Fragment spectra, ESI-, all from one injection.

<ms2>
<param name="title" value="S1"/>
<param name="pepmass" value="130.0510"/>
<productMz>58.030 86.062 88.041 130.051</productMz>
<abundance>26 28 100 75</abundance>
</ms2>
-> [M-H]- of C5H9NO3; a weak lead is N-acetylalanine, CC(=O)NC(C)C(=O)O or something close to it. Likely class: Carboxylic acids and derivatives. The spectrum may be mixed. Elutes at 9.0 min. Collision energy 40.
Assigned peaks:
  58.030 C2H4NO- (C3H4O2 lost)
  86.062 C4H8NO- (CO2 lost)
  88.041 C3H6NO2- (C2H2O lost)
  130.051 C5H8NO3- (precursor)
Structure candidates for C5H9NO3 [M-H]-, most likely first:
  N-acetylalanine, CC(=O)NC(C)C(=O)O (26%)
  N-Acetyl-beta-alanine, CC(=O)NCCC(=O)O (17%)
  other (57%)

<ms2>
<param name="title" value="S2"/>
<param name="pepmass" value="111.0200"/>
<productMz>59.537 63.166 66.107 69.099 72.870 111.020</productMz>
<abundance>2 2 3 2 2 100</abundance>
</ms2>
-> The ion is C4H3N2O2-. This scan alone may not settle the call. Elutes at 7.2 min. Collision energy 40.

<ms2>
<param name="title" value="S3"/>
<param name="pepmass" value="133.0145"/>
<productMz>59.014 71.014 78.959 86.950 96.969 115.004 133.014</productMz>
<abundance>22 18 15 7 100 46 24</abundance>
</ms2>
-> The ion is C4H5O5-. This scan alone may not settle the call. The spectrum may be mixed. Elutes at 6.9 min. Collision energy 40.

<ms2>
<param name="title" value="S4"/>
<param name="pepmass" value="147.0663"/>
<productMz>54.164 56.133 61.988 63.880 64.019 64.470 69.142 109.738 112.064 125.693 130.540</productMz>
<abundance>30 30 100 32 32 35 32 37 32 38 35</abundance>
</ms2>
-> The ion is C6H11O4-. Much of the strong signal is not assigned to this ion. Elutes at 9.2 min. Collision energy 40.

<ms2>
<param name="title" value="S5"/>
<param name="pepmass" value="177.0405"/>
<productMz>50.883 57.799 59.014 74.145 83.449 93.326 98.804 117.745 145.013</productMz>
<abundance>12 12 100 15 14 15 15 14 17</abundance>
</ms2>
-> The ion is C6H9O6-. This scan alone may not settle the call. Elutes at 7.5 min. Collision energy 40.
Assigned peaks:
  59.014 C2H3O2-
  145.013 C5H5O5- (CH4O lost)

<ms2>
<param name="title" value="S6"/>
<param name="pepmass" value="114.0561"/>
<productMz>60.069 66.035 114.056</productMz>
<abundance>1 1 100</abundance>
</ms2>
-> [M-H]- of C5H9NO2: Proline, O=C(O)C1CCCN1. Likely class: Carboxylic acids and derivatives. This scan alone may not settle the call. Elutes at 8.3 min. Collision energy 40.
Assigned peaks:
  66.035 C4H4N- (CH4O2 lost)
  114.056 C5H8NO2- (precursor)
Structure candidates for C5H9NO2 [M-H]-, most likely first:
  Proline, O=C(O)C1CCCN1 (91%)
  other (9%)

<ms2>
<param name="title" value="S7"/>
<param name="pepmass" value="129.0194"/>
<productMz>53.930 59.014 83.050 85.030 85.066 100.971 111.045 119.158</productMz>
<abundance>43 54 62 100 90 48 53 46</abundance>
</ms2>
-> C5H5O4-; most likely C5H6O4 as [M-H]-. No structure assigned. The spectrum may be mixed. Elutes at 8.8 min. Collision energy 40.

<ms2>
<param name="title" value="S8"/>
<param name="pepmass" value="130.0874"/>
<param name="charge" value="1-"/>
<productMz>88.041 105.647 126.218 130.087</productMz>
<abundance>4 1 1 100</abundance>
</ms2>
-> The ion is C6H12NO2-. This scan alone may not settle the call. Elutes at 7.3 min. Collision energy 40.
Assigned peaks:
  88.041 C3H6NO2- (C3H6 lost)
  130.087 C6H12NO2- (precursor)

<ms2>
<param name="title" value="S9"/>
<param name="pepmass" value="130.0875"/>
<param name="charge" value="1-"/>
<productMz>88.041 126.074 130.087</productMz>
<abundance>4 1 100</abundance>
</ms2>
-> The ion is C6H12NO2-. This scan alone may not settle the call. Elutes at 9.1 min. Collision energy 40.
Assigned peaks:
  88.041 C3H6NO2- (C3H6 lost)
  130.087 C6H12NO2- (precursor)

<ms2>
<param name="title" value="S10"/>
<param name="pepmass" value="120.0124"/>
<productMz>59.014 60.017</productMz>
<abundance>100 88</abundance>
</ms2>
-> [M-H]- of C3H7NO2S; best candidate, uncertain: Cysteine, NC(CS)C(=O)O. The spectrum may be mixed. Elutes at 8.6 min. Collision energy 40.
Assigned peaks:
  59.014 C2H3O2- (CH3NS lost)
Structure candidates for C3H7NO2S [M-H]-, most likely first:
  Cysteine, NC(CS)C(=O)O (52%)
  3-(sulfanylamino)propanoic acid, O=C(O)CCNS (20%)
  3-nitropropane-1-thiol, O=[N+]([O-])CCCS (9%)
  other (19%)

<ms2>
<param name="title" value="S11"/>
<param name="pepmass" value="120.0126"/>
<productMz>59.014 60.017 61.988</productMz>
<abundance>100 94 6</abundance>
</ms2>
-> [M-H]- of C3H7NO2S; best candidate, uncertain: Cysteine, NC(CS)C(=O)O. The spectrum may be mixed. Elutes at 9.7 min. Collision energy 40.
Assigned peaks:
  59.014 C2H3O2- (CH3NS lost)
Structure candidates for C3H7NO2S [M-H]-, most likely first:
  Cysteine, NC(CS)C(=O)O (52%)
  3-(sulfanylamino)propanoic acid, O=C(O)CCNS (20%)
  3-nitropropane-1-thiol, O=[N+]([O-])CCCS (9%)
  other (19%)

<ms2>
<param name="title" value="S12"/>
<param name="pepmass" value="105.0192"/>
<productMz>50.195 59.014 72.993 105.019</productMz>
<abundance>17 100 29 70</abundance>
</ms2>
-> The ion is C3H5O4-. Likely class: Organooxygen compounds. Elutes at 7.2 min. Collision energy 40.
Assigned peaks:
  59.014 C2H3O2- (CH2O2 lost)
  72.993 C2HO3- (CH4O lost)
  105.019 C3H5O4- (precursor)

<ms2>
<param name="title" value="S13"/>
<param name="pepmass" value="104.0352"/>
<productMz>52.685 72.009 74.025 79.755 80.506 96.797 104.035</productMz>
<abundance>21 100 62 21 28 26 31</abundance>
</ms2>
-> [M-H]- of C3H7NO3; a weak lead is SERINE, NC(CO)C(=O)O or something close to it. Elutes at 8.0 min. Collision energy 40.
Assigned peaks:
  72.009 C2H2NO2- (CH4O lost)
  74.025 C2H4NO2- (CH2O lost)
  104.035 C3H6NO3- (precursor)
Structure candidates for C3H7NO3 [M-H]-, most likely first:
  SERINE, NC(CO)C(=O)O (44%)
  other (56%)

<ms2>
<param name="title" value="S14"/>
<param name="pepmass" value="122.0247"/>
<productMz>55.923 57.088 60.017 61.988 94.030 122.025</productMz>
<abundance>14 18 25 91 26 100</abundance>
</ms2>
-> By mass alone: 94.030 C5H4NO-. The spectrum may be mixed. Elutes at 7.0 min. Collision energy 40.

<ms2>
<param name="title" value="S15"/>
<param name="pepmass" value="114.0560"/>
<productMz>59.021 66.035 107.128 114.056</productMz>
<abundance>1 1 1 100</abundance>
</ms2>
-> C5H8NO2-; most likely C5H9NO2 as [M-H]-. No structure assigned. Elutes at 7.0 min. Collision energy 40.

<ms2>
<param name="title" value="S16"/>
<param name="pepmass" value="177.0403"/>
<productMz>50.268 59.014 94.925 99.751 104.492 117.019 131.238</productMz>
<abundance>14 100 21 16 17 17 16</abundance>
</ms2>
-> The ion is C6H9O6-. Elutes at 7.8 min. Collision energy 40.
Assigned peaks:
  59.014 C2H3O2-
  117.019 C4H5O4- (C2H4O2 lost)

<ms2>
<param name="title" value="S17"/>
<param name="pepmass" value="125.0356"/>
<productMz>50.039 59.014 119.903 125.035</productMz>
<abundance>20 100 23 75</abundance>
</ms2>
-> Ion formula probably C5H5N2O2-. Elutes at 9.8 min. Collision energy 40.
Assigned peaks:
  59.014 C2H3O2- (C3H2N2 lost)
  125.035 C5H5N2O2- (precursor)

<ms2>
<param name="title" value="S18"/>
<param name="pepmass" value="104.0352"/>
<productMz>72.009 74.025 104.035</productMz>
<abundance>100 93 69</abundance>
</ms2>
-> [M-H]- of C3H7NO3; a weak lead is SERINE, NC(CO)C(=O)O or something close to it. Likely class: Carboxylic acids and derivatives. Elutes at 9.8 min. Collision energy 40.
Assigned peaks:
  72.009 C2H2NO2- (CH4O lost)
  74.025 C2H4NO2- (CH2O lost)
  104.035 C3H6NO3- (precursor)
Structure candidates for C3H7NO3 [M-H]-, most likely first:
  SERINE, NC(CO)C(=O)O (44%)
  other (56%)

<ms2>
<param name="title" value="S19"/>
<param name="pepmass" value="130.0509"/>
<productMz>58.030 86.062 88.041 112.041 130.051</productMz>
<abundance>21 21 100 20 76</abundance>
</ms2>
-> [M-H]- of C5H9NO3; a weak lead is N-acetylalanine, CC(=O)NC(C)C(=O)O or something close to it. The spectrum may be mixed. Elutes at 8.6 min. Collision energy 40.
Assigned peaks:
  58.030 C2H4NO- (C3H4O2 lost)
  86.062 C4H8NO- (CO2 lost)
  88.041 C3H6NO2- (C2H2O lost)
  112.041 C5H6NO2- (H2O lost)
  130.051 C5H8NO3- (precursor)
Structure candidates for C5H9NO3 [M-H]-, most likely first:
  N-acetylalanine, CC(=O)NC(C)C(=O)O (25%)
  N-Acetyl-beta-alanine, CC(=O)NCCC(=O)O (17%)
  other (58%)

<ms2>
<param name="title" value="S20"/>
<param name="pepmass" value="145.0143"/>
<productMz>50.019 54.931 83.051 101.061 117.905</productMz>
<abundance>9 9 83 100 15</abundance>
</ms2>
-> Ion formula probably C5H5O5-. Much of the strong signal is not assigned to this ion. The spectrum may be mixed. Elutes at 9.6 min. Collision energy 40.

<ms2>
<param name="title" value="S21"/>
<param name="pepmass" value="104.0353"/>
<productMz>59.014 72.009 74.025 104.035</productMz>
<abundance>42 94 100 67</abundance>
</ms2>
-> [M-H]- of C3H7NO3; a weak lead is SERINE, NC(CO)C(=O)O or something close to it. Likely class: Carboxylic acids and derivatives. Elutes at 7.6 min. Collision energy 40.
Assigned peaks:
  59.014 C2H3O2- (CH3NO lost)
  72.009 C2H2NO2- (CH4O lost)
  74.025 C2H4NO2- (CH2O lost)
  104.035 C3H6NO3- (precursor)
Structure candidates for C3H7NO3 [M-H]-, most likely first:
  SERINE, NC(CO)C(=O)O (44%)
  other (56%)

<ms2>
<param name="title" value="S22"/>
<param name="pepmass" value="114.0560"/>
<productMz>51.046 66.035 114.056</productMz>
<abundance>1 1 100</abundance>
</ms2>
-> C5H8NO2-; most likely C5H9NO2 as [M-H]-. No structure assigned. This scan alone may not settle the call. Elutes at 9.3 min. Collision energy 40.
Assigned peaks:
  66.035 C4H4N- (CH4O2 lost)
  114.056 C5H8NO2- (precursor)
Structure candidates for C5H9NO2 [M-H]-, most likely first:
  N-Methyldiacetamide, CC(=O)N(C)C(C)=O (12%)
  2-(prop-1-en-2-ylamino)acetic acid, C=C(C)NCC(=O)O (8%)
  N-hydroxy-N-prop-1-en-2-ylacetamide, C=C(C)N(O)C(C)=O (3%)
  N-(2-oxopropyl)acetamide, CC(=O)CNC(C)=O (3%)
  other (74%)

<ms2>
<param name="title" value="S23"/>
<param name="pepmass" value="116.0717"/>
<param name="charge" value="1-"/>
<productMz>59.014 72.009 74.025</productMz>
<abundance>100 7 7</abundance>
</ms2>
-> The ion is C5H10NO2-. Likely class: Carboxylic acids and derivatives. Elutes at 9.8 min. Collision energy 40.
Assigned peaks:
  59.014 C2H3O2- (C3H7N lost)
  72.009 C2H2NO2- (C3H8 lost)
  74.025 C2H4NO2- (C3H6 lost)

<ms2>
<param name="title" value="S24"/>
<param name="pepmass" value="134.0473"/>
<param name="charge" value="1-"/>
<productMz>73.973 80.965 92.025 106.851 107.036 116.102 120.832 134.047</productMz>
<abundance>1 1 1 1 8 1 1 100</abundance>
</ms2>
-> The ion is C5H4N5-. This scan alone may not settle the call. Elutes at 8.3 min. Collision energy 40.
Assigned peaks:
  92.025 C4H2N3- (CH2N2 lost)
  107.036 C4H3N4- (HCN lost)
  134.047 C5H4N5- (precursor)

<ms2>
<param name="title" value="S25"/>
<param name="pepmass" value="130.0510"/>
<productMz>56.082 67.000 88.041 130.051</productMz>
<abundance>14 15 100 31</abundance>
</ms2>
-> C5H8NO3-; most likely C5H9NO3 as [M-H]-. No structure assigned. The spectrum may be mixed. Elutes at 7.8 min. Collision energy 40.
Assigned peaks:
  88.041 C3H6NO2- (C2H2O lost)
  130.051 C5H8NO3- (precursor)
Structure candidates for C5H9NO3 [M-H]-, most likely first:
  N-acetylalanine, CC(=O)NC(C)C(=O)O (36%)
  2-(1-hydroxyethenylamino)propanoic acid, C=C(O)NC(C)C(=O)O (17%)
  N-Acetyl-beta-alanine, CC(=O)NCCC(=O)O (10%)
  other (37%)

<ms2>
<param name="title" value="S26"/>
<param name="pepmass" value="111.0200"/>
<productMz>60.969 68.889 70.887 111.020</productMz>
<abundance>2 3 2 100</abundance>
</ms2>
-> Ion formula probably C4H3N2O2-. Elutes at 7.8 min. Collision energy 40.

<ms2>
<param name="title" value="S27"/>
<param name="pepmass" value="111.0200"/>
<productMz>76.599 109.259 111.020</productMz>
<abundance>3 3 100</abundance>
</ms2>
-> The ion is C4H3N2O2-. This scan alone may not settle the call. Elutes at 8.3 min. Collision energy 40.

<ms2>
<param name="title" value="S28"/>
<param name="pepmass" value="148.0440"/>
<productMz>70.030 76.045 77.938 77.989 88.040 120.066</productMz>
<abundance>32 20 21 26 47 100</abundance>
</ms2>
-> By mass alone: 88.040 C3H6NO2-, 70.030 C3H4NO-. Elutes at 8.6 min. Collision energy 40.

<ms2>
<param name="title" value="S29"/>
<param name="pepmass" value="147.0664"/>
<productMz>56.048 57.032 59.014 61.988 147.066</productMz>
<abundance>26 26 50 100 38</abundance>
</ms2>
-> The ion is C6H11O4-. Much of the strong signal is not assigned to this ion. Elutes at 8.9 min. Collision energy 40.

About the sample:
Species: Homo sapiens
Acquired on: Thermo Q Exactive Plus Orbitrap
Study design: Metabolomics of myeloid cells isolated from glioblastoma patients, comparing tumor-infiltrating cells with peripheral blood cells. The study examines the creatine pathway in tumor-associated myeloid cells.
Clinical group: glioblastoma
Material: tumor-infiltrating myeloid cells
Sample: treatment: Tumor; chromatography: HILIC; Water''s Xbridge amide (100 x 3mm, 3.5 um)
Dataset: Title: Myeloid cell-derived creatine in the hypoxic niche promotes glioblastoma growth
